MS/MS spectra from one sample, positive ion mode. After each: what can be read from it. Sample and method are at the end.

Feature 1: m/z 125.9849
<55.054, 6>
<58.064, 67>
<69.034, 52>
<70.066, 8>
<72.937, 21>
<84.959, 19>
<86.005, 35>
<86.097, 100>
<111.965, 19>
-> Unknown. It comes off at 7.5 min.

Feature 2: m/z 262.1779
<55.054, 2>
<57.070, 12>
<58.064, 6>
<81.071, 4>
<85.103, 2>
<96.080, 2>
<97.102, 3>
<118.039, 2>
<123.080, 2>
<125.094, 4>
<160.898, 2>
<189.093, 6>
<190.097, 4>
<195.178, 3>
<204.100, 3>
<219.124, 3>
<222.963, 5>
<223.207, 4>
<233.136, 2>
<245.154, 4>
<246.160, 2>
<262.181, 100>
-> Ion formula C16H24NO2+; adduct and structure open. It comes off at 6.2 min.

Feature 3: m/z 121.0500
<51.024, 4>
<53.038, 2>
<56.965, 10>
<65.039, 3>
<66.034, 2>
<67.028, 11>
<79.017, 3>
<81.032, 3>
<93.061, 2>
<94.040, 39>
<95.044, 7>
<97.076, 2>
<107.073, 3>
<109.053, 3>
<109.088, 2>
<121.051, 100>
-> [M+H]+ of C5H4N4; best candidate, uncertain: Purine, c1ncc2nc[nH]c2n1. Confidence 0.67. It comes off at 7.9 min.
Possible structures for C5H4N4 [M+H]+ (probability): Purine, c1ncc2nc[nH]c2n1 (0.67) | 2,4,7,8-tetrazabicyclo[4.2.1]nona-1(8),2,4,6(9)-tetraene, C1=NC=Nc2cc1[nH]n2 (0.03) | something else (0.30)
Annotated peaks: 121.051 C5H5N4+ (precursor) | 94.040 C4H4N3+ (HCN lost) | 67.028 C3H3N2+ (C2H2N2 lost) | 66.034 C4H4N+ (CHN3 lost)

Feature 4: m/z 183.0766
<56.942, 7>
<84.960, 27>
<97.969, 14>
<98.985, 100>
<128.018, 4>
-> Tentatively Triethyl phosphate, CCOP(=O)(OCC)OCC or a related isomer (C6H15O4P, [M+H]+). Class: Organic phosphoric acids and derivatives. Confidence 0.65. It comes off at 6.4 min.
Possible structures for C6H15O4P [M+H]+ (probability): Triethyl phosphate, CCOP(=O)(OCC)OCC (0.40) | something else (0.60)
Annotated peaks: 98.985 H4O4P+ (C6H12 lost)

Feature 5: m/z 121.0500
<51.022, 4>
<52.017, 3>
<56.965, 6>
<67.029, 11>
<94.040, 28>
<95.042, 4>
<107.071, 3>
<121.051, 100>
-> [M+H]+ of C5H4N4, probably Purine, c1ncc2nc[nH]c2n1. Confidence 0.70. It comes off at 7.0 min.
Possible structures for C5H4N4 [M+H]+ (probability): Purine, c1ncc2nc[nH]c2n1 (0.70) | 2,4,7,8-tetrazabicyclo[4.2.1]nona-1(8),2,4,6(9)-tetraene, C1=NC=Nc2cc1[nH]n2 (0.03) | something else (0.27)
Annotated peaks: 121.051 C5H5N4+ (precursor) | 94.040 C4H4N3+ (HCN lost) | 67.029 C3H3N2+ (C2H2N2 lost)

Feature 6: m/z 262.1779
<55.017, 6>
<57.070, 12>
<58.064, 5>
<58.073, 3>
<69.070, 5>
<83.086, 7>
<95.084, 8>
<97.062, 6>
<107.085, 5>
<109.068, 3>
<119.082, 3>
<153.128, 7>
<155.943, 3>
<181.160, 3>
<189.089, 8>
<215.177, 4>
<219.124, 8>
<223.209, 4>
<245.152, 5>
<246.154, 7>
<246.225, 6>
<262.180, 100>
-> Ion formula C16H24NO2+; adduct and structure open. It comes off at 7.3 min.

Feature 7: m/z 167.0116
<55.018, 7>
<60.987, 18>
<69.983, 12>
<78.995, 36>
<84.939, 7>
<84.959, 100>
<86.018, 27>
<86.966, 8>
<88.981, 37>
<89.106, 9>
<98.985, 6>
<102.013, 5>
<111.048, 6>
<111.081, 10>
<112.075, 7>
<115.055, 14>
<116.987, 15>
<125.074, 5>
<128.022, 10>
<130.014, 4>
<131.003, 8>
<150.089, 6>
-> Reads as inorganic or metal-containing ion. Confidence 0.80. It comes off at 7.1 min.

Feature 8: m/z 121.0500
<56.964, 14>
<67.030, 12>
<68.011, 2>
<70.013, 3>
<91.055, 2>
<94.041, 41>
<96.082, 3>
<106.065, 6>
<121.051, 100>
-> [M+H]+ of C5H4N4; best candidate, uncertain: Purine, c1ncc2nc[nH]c2n1. Confidence 0.68. It comes off at 5.6 min.
Possible structures for C5H4N4 [M+H]+ (probability): Purine, c1ncc2nc[nH]c2n1 (0.68) | 2,4,7,8-tetrazabicyclo[4.2.1]nona-1(8),2,4,6(9)-tetraene, C1=NC=Nc2cc1[nH]n2 (0.03) | something else (0.29)
Annotated peaks: 121.051 C5H5N4+ (precursor) | 94.041 C4H4N3+ (HCN lost) | 67.030 C3H3N2+ (C2H2N2 lost)

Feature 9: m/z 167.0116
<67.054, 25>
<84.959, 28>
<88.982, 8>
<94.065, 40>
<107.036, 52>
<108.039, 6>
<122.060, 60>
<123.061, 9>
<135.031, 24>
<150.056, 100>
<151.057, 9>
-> Reads as inorganic or metal-containing ion. A better scan would help confirm this. Confidence 0.78. It comes off at 7.9 min.

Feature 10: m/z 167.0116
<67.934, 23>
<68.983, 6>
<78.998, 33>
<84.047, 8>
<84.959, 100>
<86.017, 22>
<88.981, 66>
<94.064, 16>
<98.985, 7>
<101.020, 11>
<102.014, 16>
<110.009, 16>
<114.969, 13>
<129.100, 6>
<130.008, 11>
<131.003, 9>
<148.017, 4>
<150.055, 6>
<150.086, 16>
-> Reads as inorganic or metal-containing ion. Confidence 0.80. It comes off at 5.7 min.

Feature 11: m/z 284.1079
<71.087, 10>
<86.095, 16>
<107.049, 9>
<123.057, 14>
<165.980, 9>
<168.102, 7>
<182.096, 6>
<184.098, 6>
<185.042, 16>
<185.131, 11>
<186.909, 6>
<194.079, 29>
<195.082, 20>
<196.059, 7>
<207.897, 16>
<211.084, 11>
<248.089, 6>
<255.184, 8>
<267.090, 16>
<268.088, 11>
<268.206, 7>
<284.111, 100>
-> Precursor loses 2 H2O to 248.089. Low-mass fragments fit 107.049 C7H7O+. It comes off at 7.8 min.

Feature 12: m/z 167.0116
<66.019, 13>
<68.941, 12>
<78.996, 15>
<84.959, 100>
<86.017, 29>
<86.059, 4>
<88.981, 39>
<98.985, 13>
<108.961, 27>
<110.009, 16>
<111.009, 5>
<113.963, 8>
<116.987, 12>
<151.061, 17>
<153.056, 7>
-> Reads as inorganic or metal-containing ion. Confidence 0.80. It comes off at 6.2 min.

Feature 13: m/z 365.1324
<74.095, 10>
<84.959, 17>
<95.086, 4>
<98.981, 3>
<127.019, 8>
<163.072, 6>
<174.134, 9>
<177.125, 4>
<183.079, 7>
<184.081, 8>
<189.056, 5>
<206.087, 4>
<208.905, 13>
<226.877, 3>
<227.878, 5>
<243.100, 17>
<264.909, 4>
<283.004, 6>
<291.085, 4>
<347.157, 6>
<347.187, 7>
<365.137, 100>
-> Ion formula probably C20H22NaO5+. It comes off at 6.3 min.

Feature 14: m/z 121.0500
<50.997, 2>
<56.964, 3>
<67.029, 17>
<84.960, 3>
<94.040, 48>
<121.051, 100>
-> [M+H]+ of C5H4N4; best candidate, uncertain: Purine, c1ncc2nc[nH]c2n1. Confidence 0.68. It comes off at 6.4 min.
Possible structures for C5H4N4 [M+H]+ (probability): Purine, c1ncc2nc[nH]c2n1 (0.68) | 2,4,7,8-tetrazabicyclo[4.2.1]nona-1(8),2,4,6(9)-tetraene, C1=NC=Nc2cc1[nH]n2 (0.03) | something else (0.29)
Annotated peaks: 121.051 C5H5N4+ (precursor) | 94.040 C4H4N3+ (HCN lost) | 67.029 C3H3N2+ (C2H2N2 lost)

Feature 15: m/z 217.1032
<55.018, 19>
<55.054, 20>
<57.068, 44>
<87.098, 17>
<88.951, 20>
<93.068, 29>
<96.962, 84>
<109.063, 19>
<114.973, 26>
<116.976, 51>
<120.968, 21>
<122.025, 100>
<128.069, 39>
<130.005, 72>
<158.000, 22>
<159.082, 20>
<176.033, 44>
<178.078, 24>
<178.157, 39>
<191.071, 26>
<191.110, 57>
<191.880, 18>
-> Low-mass fragments fit 55.054 C4H7+. It comes off at 7.4 min.

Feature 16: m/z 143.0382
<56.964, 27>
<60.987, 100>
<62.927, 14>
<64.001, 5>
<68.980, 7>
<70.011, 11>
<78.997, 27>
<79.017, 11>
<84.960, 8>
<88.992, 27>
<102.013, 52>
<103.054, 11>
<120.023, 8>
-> No annotation. It comes off at 5.9 min.

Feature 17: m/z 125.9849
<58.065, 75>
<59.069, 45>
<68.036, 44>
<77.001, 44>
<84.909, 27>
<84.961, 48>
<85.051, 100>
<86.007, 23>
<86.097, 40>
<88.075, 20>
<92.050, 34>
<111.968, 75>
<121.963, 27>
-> No confident match or formula. It comes off at 6.0 min.

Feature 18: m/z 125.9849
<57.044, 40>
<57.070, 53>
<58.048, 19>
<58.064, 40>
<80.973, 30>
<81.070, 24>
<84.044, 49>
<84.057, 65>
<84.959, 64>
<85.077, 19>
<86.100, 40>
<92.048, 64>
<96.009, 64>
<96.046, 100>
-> No annotation. It comes off at 5.5 min.

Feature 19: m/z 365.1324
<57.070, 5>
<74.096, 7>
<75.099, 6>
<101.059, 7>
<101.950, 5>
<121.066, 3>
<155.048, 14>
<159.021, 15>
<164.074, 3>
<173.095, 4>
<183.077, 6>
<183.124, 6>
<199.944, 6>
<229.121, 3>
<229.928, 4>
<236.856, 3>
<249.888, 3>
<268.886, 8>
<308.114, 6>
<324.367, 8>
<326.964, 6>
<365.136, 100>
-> Ion formula probably C20H22NaO5+. A better scan would help confirm this. It comes off at 5.8 min.

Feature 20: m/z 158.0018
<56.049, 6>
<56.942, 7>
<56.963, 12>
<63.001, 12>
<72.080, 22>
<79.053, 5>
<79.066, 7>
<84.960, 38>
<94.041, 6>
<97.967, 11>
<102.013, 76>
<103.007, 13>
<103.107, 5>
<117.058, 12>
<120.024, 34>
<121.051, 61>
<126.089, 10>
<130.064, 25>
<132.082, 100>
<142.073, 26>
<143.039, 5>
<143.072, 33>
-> Unknown. It comes off at 6.8 min.

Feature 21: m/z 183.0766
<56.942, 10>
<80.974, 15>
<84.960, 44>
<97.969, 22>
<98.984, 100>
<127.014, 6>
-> Tentatively Triethyl phosphate, CCOP(=O)(OCC)OCC or a related isomer (C6H15O4P, [M+H]+). Class: Organic phosphoric acids and derivatives. Confidence 0.65. It comes off at 6.9 min.
Possible structures for C6H15O4P [M+H]+ (probability): Triethyl phosphate, CCOP(=O)(OCC)OCC (0.40) | something else (0.60)
Annotated peaks: 98.984 H4O4P+ (C6H12 lost) | 80.974 H2O3P+

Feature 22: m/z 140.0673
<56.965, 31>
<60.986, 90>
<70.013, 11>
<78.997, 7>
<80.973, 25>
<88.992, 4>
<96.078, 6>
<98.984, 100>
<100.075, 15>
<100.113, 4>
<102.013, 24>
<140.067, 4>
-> Ion formula probably C5H11NNaO2+. Another ion of the same compound would help confirm this. Some main peaks are unassigned, so the spectrum may be mixed. It comes off at 7.8 min.

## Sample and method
Sample origin: Streptomyces sp.
Preparation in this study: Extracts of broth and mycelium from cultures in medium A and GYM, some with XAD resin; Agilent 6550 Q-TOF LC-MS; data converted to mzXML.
Material: culture broth
Medium: GYM
Strain: CBMAI 2043
Extract: XAD resin adsorption
Data set: Endophytic Streptomyces sp. CBMAI 2043
